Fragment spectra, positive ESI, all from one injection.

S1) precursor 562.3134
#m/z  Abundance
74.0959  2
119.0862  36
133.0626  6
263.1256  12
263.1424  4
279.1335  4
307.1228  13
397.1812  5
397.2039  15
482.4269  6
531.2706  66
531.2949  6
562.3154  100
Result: Mass differences fit CH5N to 531.2706. Fragments with one fitting formula: 119.0862 C9H11+. It comes off at 2.1 min.

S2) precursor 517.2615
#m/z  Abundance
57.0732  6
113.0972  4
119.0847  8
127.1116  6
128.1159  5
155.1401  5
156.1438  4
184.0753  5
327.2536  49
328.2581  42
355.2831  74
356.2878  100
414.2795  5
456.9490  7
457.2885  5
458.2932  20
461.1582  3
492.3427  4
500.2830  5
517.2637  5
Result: Best ion formula, uncertain: C21H37N6O9+. This spectrum alone may not be enough to confirm it. It comes off at 1.9 min.
Annotated peaks: 113.0972 = C7H13O+ | 119.0847 = C9H11+ | 127.1116 = C8H15O+ | 184.0753 = C12H10NO+ | 328.2581 = C17H34N3O3+ (C4H3N3O6 lost) | 355.2831 = C17H35N6O2+ (C4H2O7 lost) | 517.2637 = precursor

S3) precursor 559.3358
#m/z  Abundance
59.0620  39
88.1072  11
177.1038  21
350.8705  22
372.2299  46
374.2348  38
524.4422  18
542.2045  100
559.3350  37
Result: Best ion formula, uncertain: C29H53KNaO6+. Another ion of the same compound would help confirm this. It comes off at 1.6 min.

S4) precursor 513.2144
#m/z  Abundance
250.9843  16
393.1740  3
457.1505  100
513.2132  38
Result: Candidate ion formulas, none certain: C25H37O9S+ (score 0.15, explains 84%). Mass differences fit C4H8 to 457.1505. It comes off at 1.8 min.

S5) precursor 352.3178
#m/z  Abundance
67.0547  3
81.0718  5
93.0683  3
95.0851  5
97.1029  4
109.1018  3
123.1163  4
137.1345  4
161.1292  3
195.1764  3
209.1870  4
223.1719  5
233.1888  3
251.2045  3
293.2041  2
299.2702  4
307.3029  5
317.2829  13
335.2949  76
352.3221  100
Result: Best ion formula, uncertain: C22H42NO2+. A better scan would help confirm this. It comes off at 2.1 min.
Annotated peaks: 67.0547 = C5H7+ | 95.0851 = C7H11+ | 123.1163 = C9H15+ | 317.2829 = C22H37O+ (H2O + NH3 lost) | 335.2949 = C22H39O2+ (NH3 lost) | 352.3221 = precursor

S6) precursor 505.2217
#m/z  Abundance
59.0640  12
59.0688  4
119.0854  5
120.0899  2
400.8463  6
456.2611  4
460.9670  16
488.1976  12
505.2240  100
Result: Mass differences fit NH3 to 488.1976. Fragments with one fitting formula: 119.0854 C9H11+. It comes off at 1.3 min.

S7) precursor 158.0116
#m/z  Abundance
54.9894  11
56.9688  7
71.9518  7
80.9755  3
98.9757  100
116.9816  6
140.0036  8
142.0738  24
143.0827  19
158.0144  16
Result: Likely inorganic or metal-containing ion. It comes off at 1.5 min.

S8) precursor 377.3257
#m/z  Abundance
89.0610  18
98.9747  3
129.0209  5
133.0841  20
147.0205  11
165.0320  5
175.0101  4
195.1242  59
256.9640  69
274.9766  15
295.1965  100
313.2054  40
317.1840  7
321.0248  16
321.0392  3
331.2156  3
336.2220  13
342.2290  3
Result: C21H45O5+; most likely C21H44O5 as [M+H]+. No structure assigned. It comes off at 2.2 min.

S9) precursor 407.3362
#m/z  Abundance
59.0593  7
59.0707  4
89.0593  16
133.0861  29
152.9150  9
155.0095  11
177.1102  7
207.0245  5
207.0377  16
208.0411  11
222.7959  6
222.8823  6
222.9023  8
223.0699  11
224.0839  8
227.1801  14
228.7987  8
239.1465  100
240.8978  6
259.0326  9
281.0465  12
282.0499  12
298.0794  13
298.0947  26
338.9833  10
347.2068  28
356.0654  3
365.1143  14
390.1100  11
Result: Best ion formula, uncertain: C22H47O6+. It comes off at 1.7 min.

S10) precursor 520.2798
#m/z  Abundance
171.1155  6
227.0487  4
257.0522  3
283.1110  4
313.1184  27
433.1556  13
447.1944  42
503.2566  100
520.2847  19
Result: Candidate ion formulas, none certain: C30H38N3O5+ (score 0.50, explains 80%); C27H42N3O5S+ (score 0.08, explains 86%). Assuming C30H38N3O5+: fragment formulas: 503.2566 C30H35N2O5+, 447.1944 C26H27N2O5+, 313.1184 C17H17N2O4+, 283.1110 C21H15O+, 171.1155 C13H15+. Mass differences fit NH3 to 503.2566. It comes off at 2.1 min.

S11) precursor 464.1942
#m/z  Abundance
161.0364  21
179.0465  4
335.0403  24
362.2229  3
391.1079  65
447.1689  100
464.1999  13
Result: Candidate ion formulas, none certain: C27H27N3NaO3+ (score 0.16, explains 81%). Mass differences fit NH3 to 447.1689. It comes off at 1.3 min.

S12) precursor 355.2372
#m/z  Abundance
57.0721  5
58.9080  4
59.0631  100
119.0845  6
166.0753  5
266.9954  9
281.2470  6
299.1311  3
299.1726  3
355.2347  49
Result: Composition C22H31N2O2+; not identified further. Another ion of the same compound would help confirm this. It comes off at 1.3 min.

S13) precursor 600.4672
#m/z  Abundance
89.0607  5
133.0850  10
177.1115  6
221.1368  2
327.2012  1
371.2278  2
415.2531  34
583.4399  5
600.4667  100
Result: Likely Polidocanol, CCCCCCCCCCCCOCCOCCOCCOCCOCCOCCOCCOCCOCCO or a close isomer (C30H62O10, [M+NH4]+). It comes off at 1.5 min.
Annotated peaks: 89.0607 = C4H9O2+ | 133.0850 = C6H13O3+ | 177.1115 = C8H17O4+ | 221.1368 = C10H21O5+ | 371.2278 = C16H35O9+ | 415.2531 = C18H39O10+ (C12H27N lost) | 583.4399 = C30H63O10+ (NH3 lost) | 600.4667 = precursor
Possible structures for C30H62O10 [M+NH4]+ (probability): 85% Polidocanol, CCCCCCCCCCCCOCCOCCOCCOCCOCCOCCOCCOCCOCCO | 15% not listed

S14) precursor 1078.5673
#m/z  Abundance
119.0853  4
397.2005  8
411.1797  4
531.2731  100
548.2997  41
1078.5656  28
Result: Best ion formula, uncertain: C66H80NO12+. Another ion of the same compound would help confirm this. Some main peaks are unassigned, so the spectrum may be mixed. It comes off at 2.2 min.

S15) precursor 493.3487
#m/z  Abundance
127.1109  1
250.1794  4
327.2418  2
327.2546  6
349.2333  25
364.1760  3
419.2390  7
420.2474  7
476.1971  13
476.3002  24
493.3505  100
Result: Best ion formula, uncertain: C27H50NaO6+. It comes off at 1.4 min.

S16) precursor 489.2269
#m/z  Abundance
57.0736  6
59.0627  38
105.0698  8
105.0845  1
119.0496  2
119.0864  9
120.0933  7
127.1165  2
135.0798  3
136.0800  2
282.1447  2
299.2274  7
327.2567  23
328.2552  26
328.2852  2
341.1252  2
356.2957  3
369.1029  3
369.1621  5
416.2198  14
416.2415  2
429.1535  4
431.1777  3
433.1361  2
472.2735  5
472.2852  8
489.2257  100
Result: Fragments with one fitting formula: 119.0864 C9H11+, 105.0698 C8H9+. It comes off at 1.4 min.

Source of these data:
Species: Homo sapiens
Study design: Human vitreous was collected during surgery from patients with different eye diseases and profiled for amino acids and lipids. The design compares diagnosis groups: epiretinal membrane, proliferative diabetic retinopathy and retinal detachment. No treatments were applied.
Sample metadata: material: vitreous body; clinical group: retinal detachment; method: positive mode
Title: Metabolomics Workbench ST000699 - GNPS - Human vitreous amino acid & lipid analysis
